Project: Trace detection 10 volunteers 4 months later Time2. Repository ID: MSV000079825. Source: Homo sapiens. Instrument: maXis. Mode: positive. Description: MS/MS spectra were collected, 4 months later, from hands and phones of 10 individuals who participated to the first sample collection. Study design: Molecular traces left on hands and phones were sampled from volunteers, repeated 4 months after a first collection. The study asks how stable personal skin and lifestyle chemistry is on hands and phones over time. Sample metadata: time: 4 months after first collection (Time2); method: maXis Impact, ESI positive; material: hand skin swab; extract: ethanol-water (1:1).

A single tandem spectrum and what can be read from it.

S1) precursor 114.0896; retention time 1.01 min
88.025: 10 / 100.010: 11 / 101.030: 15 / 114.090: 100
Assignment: Ion formula C6H12NO+; adduct and structure open. A better scan would help confirm this.
